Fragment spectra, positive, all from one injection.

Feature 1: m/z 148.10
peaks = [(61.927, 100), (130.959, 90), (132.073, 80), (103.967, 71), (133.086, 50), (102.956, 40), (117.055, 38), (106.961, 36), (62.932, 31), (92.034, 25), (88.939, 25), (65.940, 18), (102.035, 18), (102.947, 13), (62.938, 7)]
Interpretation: Reads as inorganic or metal-containing ion. This scan alone may not settle the call. Estimated probability 0.78. Eluted at 18.2 min.

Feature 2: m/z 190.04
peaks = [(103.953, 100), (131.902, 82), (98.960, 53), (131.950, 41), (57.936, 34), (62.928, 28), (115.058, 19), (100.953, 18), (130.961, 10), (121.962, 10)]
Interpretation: Reads as inorganic or metal-containing ion. This scan alone may not settle the call. Estimated probability 0.78. Eluted at 17.8 min.

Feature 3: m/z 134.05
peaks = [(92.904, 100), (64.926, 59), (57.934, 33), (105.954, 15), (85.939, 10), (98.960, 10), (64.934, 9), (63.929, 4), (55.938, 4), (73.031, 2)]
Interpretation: Reads as inorganic or metal-containing ion. Estimated probability 0.80. Eluted at 18.2 min.

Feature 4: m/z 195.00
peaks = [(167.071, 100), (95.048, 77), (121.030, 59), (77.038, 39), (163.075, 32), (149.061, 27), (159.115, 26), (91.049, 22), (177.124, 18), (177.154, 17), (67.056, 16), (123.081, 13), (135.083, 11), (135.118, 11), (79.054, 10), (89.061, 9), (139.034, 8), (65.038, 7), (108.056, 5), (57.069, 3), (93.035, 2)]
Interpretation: No confident formula. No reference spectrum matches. Eluted at 17.9 min.

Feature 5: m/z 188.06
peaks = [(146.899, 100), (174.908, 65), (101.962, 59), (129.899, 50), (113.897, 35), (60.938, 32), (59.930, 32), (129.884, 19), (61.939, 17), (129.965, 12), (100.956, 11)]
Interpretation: Reads as inorganic or metal-containing ion. Estimated probability 0.80. Eluted at 18.1 min.

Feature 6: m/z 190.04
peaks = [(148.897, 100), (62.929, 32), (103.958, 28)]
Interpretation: Reads as inorganic or metal-containing ion. This scan alone may not settle the call. Estimated probability 0.78. Eluted at 18.1 min.

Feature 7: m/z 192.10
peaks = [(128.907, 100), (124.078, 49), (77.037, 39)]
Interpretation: Reads as inorganic or metal-containing ion. This scan alone may not settle the call. Estimated probability 0.78. Eluted at 18.2 min.

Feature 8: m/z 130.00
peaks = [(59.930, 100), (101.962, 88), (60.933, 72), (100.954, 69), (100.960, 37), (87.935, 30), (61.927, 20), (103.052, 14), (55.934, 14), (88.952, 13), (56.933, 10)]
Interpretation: Reads as inorganic or metal-containing ion. Estimated probability 0.80. Eluted at 18.2 min.

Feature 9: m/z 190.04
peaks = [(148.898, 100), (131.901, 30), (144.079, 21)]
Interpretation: Reads as inorganic or metal-containing ion. This scan alone may not settle the call. Estimated probability 0.78. Eluted at 18.1 min.

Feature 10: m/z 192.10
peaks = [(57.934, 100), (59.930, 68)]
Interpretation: Reads as inorganic or metal-containing ion. This scan alone may not settle the call. Estimated probability 0.78. Eluted at 18.4 min.

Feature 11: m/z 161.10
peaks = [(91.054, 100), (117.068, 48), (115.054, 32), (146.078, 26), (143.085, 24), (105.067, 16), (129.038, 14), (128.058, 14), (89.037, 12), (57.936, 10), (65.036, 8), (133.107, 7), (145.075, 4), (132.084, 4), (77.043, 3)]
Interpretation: No confident formula. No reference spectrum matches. Eluted at 17.9 min.

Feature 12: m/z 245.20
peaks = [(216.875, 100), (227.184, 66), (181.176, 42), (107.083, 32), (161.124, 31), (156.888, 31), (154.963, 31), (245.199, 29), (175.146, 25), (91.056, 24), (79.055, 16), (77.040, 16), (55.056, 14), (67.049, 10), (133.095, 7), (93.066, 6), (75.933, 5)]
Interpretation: Reads as inorganic or metal-containing ion. This scan alone may not settle the call. Estimated probability 0.78. Eluted at 17.9 min.

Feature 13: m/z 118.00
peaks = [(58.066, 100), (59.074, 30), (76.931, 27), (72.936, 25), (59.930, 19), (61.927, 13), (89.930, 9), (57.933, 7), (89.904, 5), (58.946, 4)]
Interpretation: Reads as inorganic or metal-containing ion. This scan alone may not settle the call. Estimated probability 0.78. Eluted at 18.1 min.

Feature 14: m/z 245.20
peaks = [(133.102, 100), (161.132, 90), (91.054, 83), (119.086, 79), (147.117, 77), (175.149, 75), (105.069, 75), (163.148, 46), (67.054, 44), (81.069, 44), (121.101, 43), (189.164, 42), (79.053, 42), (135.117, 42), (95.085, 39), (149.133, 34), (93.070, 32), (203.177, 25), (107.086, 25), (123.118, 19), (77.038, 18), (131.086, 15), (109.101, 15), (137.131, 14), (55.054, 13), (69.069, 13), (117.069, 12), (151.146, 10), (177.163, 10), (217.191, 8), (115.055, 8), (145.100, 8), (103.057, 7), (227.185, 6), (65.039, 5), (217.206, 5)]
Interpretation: Reads as inorganic or metal-containing ion. This scan alone may not settle the call. Estimated probability 0.78. The spectrum may be mixed. Eluted at 18.4 min.

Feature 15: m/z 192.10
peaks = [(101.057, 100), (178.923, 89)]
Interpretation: Reads as inorganic or metal-containing ion. This scan alone may not settle the call. Estimated probability 0.78. Eluted at 18.2 min.

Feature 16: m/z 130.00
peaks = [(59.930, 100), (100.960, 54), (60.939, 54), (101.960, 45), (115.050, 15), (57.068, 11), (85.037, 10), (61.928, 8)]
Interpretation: Reads as inorganic or metal-containing ion. Estimated probability 0.80. Eluted at 17.8 min.

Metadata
Source: Mus musculus
Instrument: ABI Sciex 5600 TripleTOF
Treatment: untreated control
Material: serum
Genotype: wild type
Run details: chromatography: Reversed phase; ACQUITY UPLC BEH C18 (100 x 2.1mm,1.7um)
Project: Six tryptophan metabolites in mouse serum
